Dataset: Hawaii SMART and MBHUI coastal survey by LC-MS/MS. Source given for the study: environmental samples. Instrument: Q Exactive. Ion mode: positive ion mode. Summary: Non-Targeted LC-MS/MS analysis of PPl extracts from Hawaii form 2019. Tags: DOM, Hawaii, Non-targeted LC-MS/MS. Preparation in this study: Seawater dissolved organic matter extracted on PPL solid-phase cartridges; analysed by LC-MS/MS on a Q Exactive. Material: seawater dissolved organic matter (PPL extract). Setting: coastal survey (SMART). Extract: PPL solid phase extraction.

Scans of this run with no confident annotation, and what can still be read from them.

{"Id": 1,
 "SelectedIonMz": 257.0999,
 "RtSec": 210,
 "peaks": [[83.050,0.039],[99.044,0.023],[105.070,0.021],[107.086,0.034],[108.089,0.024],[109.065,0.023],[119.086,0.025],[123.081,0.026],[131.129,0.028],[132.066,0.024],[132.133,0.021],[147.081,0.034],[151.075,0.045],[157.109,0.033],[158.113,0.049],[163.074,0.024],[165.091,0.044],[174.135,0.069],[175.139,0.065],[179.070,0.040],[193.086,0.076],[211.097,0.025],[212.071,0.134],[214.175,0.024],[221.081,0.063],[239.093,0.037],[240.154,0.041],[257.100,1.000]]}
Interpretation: The ion is C10H18NaO6+. Another ion of the same compound would help confirm this.

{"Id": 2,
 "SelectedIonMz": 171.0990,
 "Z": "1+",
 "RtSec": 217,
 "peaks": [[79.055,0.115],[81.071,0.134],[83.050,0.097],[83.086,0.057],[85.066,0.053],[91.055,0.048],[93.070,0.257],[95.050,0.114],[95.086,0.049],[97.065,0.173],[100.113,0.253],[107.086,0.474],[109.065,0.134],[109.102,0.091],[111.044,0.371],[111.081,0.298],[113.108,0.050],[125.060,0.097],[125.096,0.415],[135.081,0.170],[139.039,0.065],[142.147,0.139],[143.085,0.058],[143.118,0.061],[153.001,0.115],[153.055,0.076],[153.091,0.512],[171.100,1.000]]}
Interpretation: Tentative composition C5H11N6O+. The call may need more than this one scan. Much of the strong signal is not assigned to this ion.

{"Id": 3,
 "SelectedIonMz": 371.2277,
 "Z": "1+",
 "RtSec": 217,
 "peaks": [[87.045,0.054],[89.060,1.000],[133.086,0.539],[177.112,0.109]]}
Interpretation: Tentatively Octaethylene glycol, OCCOCCOCCOCCOCCOCCOCCOCCO (C16H34O9, [M+H]+). Confidence 0.64.
Peaks: 177.112 = C8H17O4+; 133.086 = C6H13O3+; 89.060 = C4H9O2+; 87.045 = C4H7O2+
Chance of each structure for C16H34O9 [M+H]+: Octaethylene glycol, OCCOCCOCCOCCOCCOCCOCCOCCO 64%; other 36%

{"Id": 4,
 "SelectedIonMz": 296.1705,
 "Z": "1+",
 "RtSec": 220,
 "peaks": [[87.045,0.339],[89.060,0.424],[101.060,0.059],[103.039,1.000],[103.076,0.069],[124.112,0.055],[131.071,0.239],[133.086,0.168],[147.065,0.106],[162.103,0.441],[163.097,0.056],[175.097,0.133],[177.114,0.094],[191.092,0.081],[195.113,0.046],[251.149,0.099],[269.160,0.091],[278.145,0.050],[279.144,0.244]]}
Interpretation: Tentatively 1,4,7,10,13,16-hexaoxacyclooctadecan-2-one, O=C1COCCOCCOCCOCCOCCO1 (C12H22O7, [M+NH4]+). Confidence 0.65.
Peaks: 279.144 = C12H23O7+; 269.160 = C11H25O7+; 251.149 = C11H23O6+; 191.092 = C8H15O5+; 175.097 = C8H15O4+; 163.097 = C7H15O4+; 147.065 = C6H11O4+; 133.086 = C6H13O3+; 131.071 = C6H11O3+; 103.076 = C5H11O2+; 103.039 = C4H7O3+; 101.060 = C5H9O2+; 89.060 = C4H9O2+; 87.045 = C4H7O2+
Chance of each structure for C12H22O7 [M+NH4]+: 1,4,7,10,13,16-hexaoxacyclooctadecan-2-one, O=C1COCCOCCOCCOCCOCCO1 65%; other 35%

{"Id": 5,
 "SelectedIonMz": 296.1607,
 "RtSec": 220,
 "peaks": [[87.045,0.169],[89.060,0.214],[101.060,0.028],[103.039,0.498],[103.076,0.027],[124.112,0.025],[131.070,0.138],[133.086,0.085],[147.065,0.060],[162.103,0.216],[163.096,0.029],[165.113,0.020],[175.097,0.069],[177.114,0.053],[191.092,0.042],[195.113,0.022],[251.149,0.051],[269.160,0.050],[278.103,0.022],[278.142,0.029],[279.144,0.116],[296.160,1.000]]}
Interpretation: Tentative composition C14H22N3O4+. The call may need more than this one scan. Confidence 0.58.
Peaks: 296.160 = precursor; 195.113 = C10H15N2O2+; 175.097 = C8H15O4+; 165.113 = C7H17O4+; 163.096 = C7H15O4+; 162.103 = C9H12N3+; 147.065 = C6H11O4+; 131.070 = C6H11O3+; 124.112 = C8H14N+; 103.076 = C5H11O2+; 103.039 = C4H7O3+; 101.060 = C5H9O2+; 87.045 = C4H7O2+
Chance of each structure for C14H18N2O4 [M+NH4]+: tyrosyl-proline, NC(Cc1ccc(O)cc1)C(=O)N1CCCC1C(=O)O 8%; prolyltyrosine, O=C(O)C(Cc1ccc(O)cc1)NC(=O)C1CCCN1 3%; other 89%

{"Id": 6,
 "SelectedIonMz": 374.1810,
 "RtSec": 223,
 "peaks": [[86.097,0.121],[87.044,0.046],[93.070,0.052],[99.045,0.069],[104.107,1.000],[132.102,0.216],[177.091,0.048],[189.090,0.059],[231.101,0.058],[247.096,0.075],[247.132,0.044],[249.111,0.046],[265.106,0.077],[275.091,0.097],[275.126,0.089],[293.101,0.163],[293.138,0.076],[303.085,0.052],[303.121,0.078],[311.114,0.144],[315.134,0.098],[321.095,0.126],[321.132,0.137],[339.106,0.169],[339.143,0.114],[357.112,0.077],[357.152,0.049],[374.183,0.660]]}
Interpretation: By mass alone: 132.102 C6H14NO2+, 104.107 C5H14NO+, 99.045 C5H7O2+, 93.070 C7H9+. Often a marker: 104.107 (choline); isomers are possible.

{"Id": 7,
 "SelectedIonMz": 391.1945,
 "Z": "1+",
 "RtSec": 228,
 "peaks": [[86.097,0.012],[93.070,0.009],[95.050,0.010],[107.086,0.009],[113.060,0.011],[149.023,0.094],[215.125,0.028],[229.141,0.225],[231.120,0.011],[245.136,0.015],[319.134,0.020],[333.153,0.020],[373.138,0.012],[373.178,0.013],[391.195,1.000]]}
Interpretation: Likely formula C16H32O9 ([M+Na]+, ion C16H32NaO9+). Confidence 0.81.
Peaks: 391.195 = precursor; 333.153 = C13H26NaO8+; 245.136 = C10H22NaO5+; 229.141 = C10H22NaO4+; 215.125 = C9H20NaO4+; 149.023 = C8H5O3+; 113.060 = C6H9O2+; 107.086 = C8H11+; 95.050 = C6H7O+; 93.070 = C7H9+

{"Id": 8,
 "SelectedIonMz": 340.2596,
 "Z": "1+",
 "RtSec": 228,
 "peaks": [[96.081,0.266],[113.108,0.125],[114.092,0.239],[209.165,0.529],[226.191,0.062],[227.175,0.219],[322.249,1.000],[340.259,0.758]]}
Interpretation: [M+H]+ of C18H33N3O3, probably O=C1CCCCCNC(=O)CCCCCNC(=O)CCCCCN1. Class: Lactams. Confidence 0.75.
Peaks: 340.259 = precursor; 322.249 = C18H32N3O2+; 227.175 = C12H23N2O2+; 226.191 = C12H24N3O+; 209.165 = C12H21N2O+; 114.092 = C6H12NO+; 113.108 = C6H13N2+; 96.081 = C6H10N+
Chance of each structure for C18H33N3O3 [M+H]+: O=C1CCCCCNC(=O)CCCCCNC(=O)CCCCCN1 75%; other 25%

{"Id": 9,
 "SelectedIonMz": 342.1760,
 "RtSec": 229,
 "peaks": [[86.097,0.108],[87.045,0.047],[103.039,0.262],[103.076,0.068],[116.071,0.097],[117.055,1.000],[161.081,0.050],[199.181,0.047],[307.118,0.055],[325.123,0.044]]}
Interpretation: [M+NH4]+ of C13H24O9; a weak lead is COC(=O)COCCOCCOCCOCCOCC(=O)O or something close to it. Class: Carboxylic acids and derivatives. Confidence 0.50.
Peaks: 161.081 = C7H13O4+; 117.055 = C5H9O3+; 103.076 = C5H11O2+; 103.039 = C4H7O3+; 87.045 = C4H7O2+
Chance of each structure for C13H24O9 [M+NH4]+: COC(=O)COCCOCCOCCOCCOCC(=O)O 24%; other 76%

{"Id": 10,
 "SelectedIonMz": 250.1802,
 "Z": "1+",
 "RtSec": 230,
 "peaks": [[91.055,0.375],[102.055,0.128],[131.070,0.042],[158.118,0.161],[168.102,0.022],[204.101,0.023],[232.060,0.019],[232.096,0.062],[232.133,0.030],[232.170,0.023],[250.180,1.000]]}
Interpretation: Tentatively 6-(1-phenylpropan-2-ylamino)hexanoic acid, CC(Cc1ccccc1)NCCCCCC(=O)O (C15H23NO2, [M+H]+). Confidence 0.51.
Peaks: 250.180 = precursor; 232.170 = C15H22NO+; 168.102 = C9H14NO2+; 158.118 = C8H16NO2+; 102.055 = C4H8NO2+; 91.055 = C7H7+
Chance of each structure for C15H23NO2 [M+H]+: 6-(1-phenylpropan-2-ylamino)hexanoic acid, CC(Cc1ccccc1)NCCCCCC(=O)O 51%; 4-methyl-2-(1-phenylpropan-2-ylamino)pentanoic acid, CC(C)CC(NC(C)Cc1ccccc1)C(=O)O 5%; other 44%

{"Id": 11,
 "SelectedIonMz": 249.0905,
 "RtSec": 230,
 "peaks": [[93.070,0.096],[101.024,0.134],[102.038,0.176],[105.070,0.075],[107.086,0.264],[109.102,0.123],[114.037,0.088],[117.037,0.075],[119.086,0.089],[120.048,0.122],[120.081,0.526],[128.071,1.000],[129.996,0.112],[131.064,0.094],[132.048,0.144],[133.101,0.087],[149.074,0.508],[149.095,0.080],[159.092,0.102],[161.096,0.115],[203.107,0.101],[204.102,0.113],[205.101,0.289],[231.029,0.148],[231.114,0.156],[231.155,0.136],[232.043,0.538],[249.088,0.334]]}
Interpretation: Tentative composition C9H17N2O4S+. Confidence 0.65.
Peaks: 205.101 = C8H17N2O2S+; 149.074 = C5H13N2OS+; 132.048 = C5H10NOS+; 131.064 = C5H11N2S+; 129.996 = C4H4NO2S+; 128.071 = C6H10NO2+; 120.081 = C8H10N+; 120.048 = C4H10NOS+; 119.086 = C9H11+; 117.037 = C5H9OS+; 114.037 = C5H8NS+; 109.102 = C8H13+; 107.086 = C8H11+; 105.070 = C8H9+; 102.038 = C4H8NS+; 101.024 = C4H5O3+; 93.070 = C7H9+

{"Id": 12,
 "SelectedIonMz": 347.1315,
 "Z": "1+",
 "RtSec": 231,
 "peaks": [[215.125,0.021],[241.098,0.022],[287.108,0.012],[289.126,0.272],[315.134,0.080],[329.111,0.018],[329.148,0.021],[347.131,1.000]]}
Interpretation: Tentative composition C13H24NaO9+. Another ion of the same compound would help confirm this. Confidence 0.67.
Peaks: 347.131 = precursor; 289.126 = C11H22NaO7+; 215.125 = C9H20NaO4+

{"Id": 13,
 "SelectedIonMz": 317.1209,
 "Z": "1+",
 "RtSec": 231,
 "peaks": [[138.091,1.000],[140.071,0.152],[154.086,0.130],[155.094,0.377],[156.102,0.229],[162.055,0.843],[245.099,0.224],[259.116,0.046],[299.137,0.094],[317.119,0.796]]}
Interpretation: By mass alone: 156.102 C8H14NO2+, 154.086 C8H12NO2+, 140.071 C7H10NO2+, 138.091 C8H12NO+.

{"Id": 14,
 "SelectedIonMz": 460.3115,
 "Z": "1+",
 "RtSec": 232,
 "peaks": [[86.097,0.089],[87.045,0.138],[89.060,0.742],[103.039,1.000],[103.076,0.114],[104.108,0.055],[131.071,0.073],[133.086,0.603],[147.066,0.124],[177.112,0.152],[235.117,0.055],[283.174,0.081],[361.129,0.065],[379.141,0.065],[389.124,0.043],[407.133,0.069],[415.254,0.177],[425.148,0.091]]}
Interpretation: Likely formula C20H42O10 ([M+NH4]+, ion C20H46NO10+). Class: Organooxygen compounds. Confidence 0.90.
Peaks: 415.254 = C18H39O10+; 235.117 = C10H19O6+; 177.112 = C8H17O4+; 147.066 = C6H11O4+; 133.086 = C6H13O3+; 131.071 = C6H11O3+; 103.076 = C5H11O2+; 103.039 = C4H7O3+; 89.060 = C4H9O2+; 87.045 = C4H7O2+

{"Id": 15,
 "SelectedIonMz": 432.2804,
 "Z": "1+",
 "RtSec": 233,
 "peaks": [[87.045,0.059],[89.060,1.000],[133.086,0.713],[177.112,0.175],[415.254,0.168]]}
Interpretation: [M+NH4]+ of C18H38O10, probably Nonaethylene glycol, OCCOCCOCCOCCOCCOCCOCCOCCOCCO. Class: Organooxygen compounds. Confidence 0.88.
Peaks: 415.254 = C18H39O10+; 177.112 = C8H17O4+ from *CCOCCOCCOCCO; 133.086 = C6H13O3+ from *CCOCCOCCO; 89.060 = C4H9O2+ from *CCOCCO; 87.045 = C4H7O2+
Chance of each structure for C18H38O10 [M+NH4]+: Nonaethylene glycol, OCCOCCOCCOCCOCCOCCOCCOCCOCCO 88%; other 12%
